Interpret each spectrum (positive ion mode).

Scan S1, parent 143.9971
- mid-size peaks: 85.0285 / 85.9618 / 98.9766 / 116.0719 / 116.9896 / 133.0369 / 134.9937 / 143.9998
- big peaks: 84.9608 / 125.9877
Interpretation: Neutral losses: H2O to 125.9877, CH3NO to 98.9766. Retention time: 0.6 min.

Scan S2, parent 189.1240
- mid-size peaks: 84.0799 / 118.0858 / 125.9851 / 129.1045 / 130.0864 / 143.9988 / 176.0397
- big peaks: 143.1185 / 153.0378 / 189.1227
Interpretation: Ion formula probably C8H17N2O3+. Much of the strong signal is not assigned to this ion. Retention time: 0.5 min.

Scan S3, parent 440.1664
- small peaks: 119.0526 / 123.0444 / 130.0491 / 132.1005 [C6H14NO2+] / 183.0832 / 259.0959 [C15H15O4+] / 274.0945
- mid-size peaks: 136.0758 [C8H10NO+] / 165.0555 [C9H9O3+]
- big peaks: 182.0813 [C9H12NO3+]
Interpretation: Tentatively Glu-Glu-Tyr, NC(CCC(=O)O)C(=O)NC(CCC(=O)O)C(=O)NC(Cc1ccc(O)cc1)C(=O)O or a related isomer (C19H25N3O9, [M+H]+). Estimated probability 0.52. Retention time: 0.6 min.
Possible structures for C19H25N3O9 [M+H]+ (probability): Glu-Glu-Tyr, NC(CCC(=O)O)C(=O)NC(CCC(=O)O)C(=O)NC(Cc1ccc(O)cc1)C(=O)O: 41%; Glu-Tyr-Glu, NC(CCC(=O)O)C(=O)NC(Cc1ccc(O)cc1)C(=O)NC(CCC(=O)O)C(=O)O: 3%; something else: 56%

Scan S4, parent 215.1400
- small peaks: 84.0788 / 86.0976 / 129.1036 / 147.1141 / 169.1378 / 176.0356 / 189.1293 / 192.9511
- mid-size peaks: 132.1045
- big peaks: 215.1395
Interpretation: Ion formula probably C10H19N2O3+. Retention time: 0.7 min.

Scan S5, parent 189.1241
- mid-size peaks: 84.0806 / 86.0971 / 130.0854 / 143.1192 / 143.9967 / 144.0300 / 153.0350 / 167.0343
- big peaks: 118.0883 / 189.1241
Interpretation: The ion is C8H17N2O3+. This scan alone may not settle the call. Much of the strong signal is not assigned to this ion. Retention time: 0.5 min.

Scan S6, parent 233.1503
- small peaks: 129.1026 [C6H13N2O+] / 141.0704 / 191.0890 / 215.1472
- mid-size peaks: 87.1001 / 120.0665 [C4H10NO3+] / 128.0558 / 132.1054
- big peaks: 86.0960 [C5H12N+] / 233.1490 [precursor]
Interpretation: Ion formula probably C10H21N2O4+. Likely class: Carboxylic acids and derivatives. Estimated probability 0.53. Retention time: 0.6 min.

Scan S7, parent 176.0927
- small peaks: 118.0872 [C5H12NO2+ (C2H2O2 lost)] / 129.1009 / 131.0350 [C5H7O4+ (C2H7N lost)] / 131.0891 / 146.9957 / 159.0661 [C7H11O4+ (NH3 lost)]
- mid-size peaks: 84.0442 [C4H6NO+ (C3H8O3 lost)] / 130.0502 [C5H8NO3+ (C2H6O lost)] / 130.0868 [C6H12NO2+ (CH2O2 lost)]
- big peaks: 176.0927 [precursor]
Interpretation: [M+H]+ of C7H13NO4, probably Poly(gamma-ethyl L-glutamate), CCOC(=O)CCC(N)C(=O)O. Likely class: Carboxylic acids and derivatives. Estimated probability 0.73. Retention time: 0.6 min.
Possible structures for C7H13NO4 [M+H]+ (probability): Poly(gamma-ethyl L-glutamate), CCOC(=O)CCC(N)C(=O)O: 73%; something else: 27%

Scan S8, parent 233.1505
- small peaks: 84.0434 [C4H6NO+] / 129.1032 [C6H13N2O+] / 134.0400 / 140.0067 / 162.9919 / 216.0610
- mid-size peaks: 128.0542 / 191.0847
- big peaks: 86.0967 [C5H12N+] / 233.1494 [precursor]
Interpretation: Ion C10H21N2O4+, likely [M+H]+ of C10H20N2O4; structure open. This scan alone may not settle the call. Estimated probability 0.75. Retention time: 0.5 min.

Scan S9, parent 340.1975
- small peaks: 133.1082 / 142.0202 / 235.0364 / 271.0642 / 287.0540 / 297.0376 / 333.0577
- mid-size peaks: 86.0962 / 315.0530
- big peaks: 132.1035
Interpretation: Fragments with one fitting formula: 132.1035 C6H14NO2+, 86.0962 C5H12N+. Possible markers: 86.0962 (leucine or isoleucine immonium). Retention time: 0.6 min.

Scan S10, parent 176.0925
- small peaks: 116.0708 [C5H10NO2+ (C2H4O2 lost)] / 118.0881 / 129.1018 / 131.0336 [C5H7O4+ (C2H7N lost)] / 158.0821 [C7H12NO3+ (H2O lost)] / 159.0671
- mid-size peaks: 84.0440 [C4H6NO+ (C3H8O3 lost)] / 130.0881
- big peaks: 130.0497 [C5H8NO3+ (C2H6O lost)] / 176.0923 [precursor]
Interpretation: Tentatively Poly(gamma-ethyl L-glutamate), CCOC(=O)CCC(N)C(=O)O (C7H13NO4, [M+H]+). This scan alone may not settle the call. Estimated probability 0.63. Retention time: 0.6 min.
Possible structures for C7H13NO4 [M+H]+ (probability): Poly(gamma-ethyl L-glutamate), CCOC(=O)CCC(N)C(=O)O: 63%; something else: 37%

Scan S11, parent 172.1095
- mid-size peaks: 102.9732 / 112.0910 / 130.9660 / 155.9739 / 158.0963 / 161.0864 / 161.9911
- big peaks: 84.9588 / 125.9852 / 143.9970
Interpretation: No annotation. Retention time: 0.6 min.

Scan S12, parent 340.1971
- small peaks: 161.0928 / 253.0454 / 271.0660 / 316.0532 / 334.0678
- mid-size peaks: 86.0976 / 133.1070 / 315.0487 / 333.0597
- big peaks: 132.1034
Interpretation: Fragments with one fitting formula: 132.1034 C6H14NO2+, 86.0976 C5H12N+. Retention time: 0.6 min.

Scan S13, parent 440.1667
- small peaks: 119.0501 [C8H7O+] / 123.0445 [C7H7O2+] / 147.0429 / 183.0841 / 259.0907 [C10H15N2O6+] / 310.1049
- mid-size peaks: 132.1017 [C6H14NO2+] / 136.0760 [C8H10NO+] / 165.0563 [C9H9O3+]
- big peaks: 182.0811 [C9H12NO3+]
Interpretation: Tentatively Glu-Glu-Tyr, NC(CCC(=O)O)C(=O)NC(CCC(=O)O)C(=O)NC(Cc1ccc(O)cc1)C(=O)O or a related isomer (C19H25N3O9, [M+H]+). Estimated probability 0.52. Retention time: 0.6 min.
Possible structures for C19H25N3O9 [M+H]+ (probability): Glu-Glu-Tyr, NC(CCC(=O)O)C(=O)NC(CCC(=O)O)C(=O)NC(Cc1ccc(O)cc1)C(=O)O: 41%; Glu-Tyr-Glu, NC(CCC(=O)O)C(=O)NC(Cc1ccc(O)cc1)C(=O)NC(CCC(=O)O)C(=O)O: 3%; something else: 56%

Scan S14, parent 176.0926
- small peaks: 116.0706 [C5H10NO2+ (C2H4O2 lost)] / 118.0876 [C5H12NO2+ (C2H2O2 lost)] / 129.1017 / 131.0349 [C5H7O4+ (C2H7N lost)] / 158.0920 / 159.0688
- mid-size peaks: 84.0440 [C4H6NO+ (C3H8O3 lost)] / 130.0500 [C5H8NO3+ (C2H6O lost)] / 130.0866 [C6H12NO2+ (CH2O2 lost)]
- big peaks: 176.0921 [precursor]
Interpretation: Tentatively Poly(gamma-ethyl L-glutamate), CCOC(=O)CCC(N)C(=O)O (C7H13NO4, [M+H]+). Estimated probability 0.67. Retention time: 0.6 min.
Possible structures for C7H13NO4 [M+H]+ (probability): Poly(gamma-ethyl L-glutamate), CCOC(=O)CCC(N)C(=O)O: 67%; something else: 33%

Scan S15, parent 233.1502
- mid-size peaks: 127.0886 / 132.1028 [C6H14NO2+] / 158.0137 / 173.0923 [C7H13N2O3+ (C3H8O lost)] / 174.0569 / 191.0831 / 208.0429 / 222.0596
- big peaks: 86.0965 [C5H12N+] / 233.1500 [precursor]
Interpretation: Ion C10H21N2O4+, likely [M+H]+ of C10H20N2O4; structure open. This scan alone may not settle the call. Estimated probability 0.76. Retention time: 0.5 min.

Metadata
Organism or sample type: Mus musculus
Acquired on: maXis
Run details: health: NASH, obesity, HCC,CD8KO, ABX; method: reverse phase C18, ESI positive, maXis Impact HD; genotype: Cd8a knockout; extract: ethanol-water (9:1); material: feces; antibiotics: ampicillin, vancomycin, neomycin, metronidazole; time: 11 months; treatment: high-fat diet; strain: C57Bl/6
Data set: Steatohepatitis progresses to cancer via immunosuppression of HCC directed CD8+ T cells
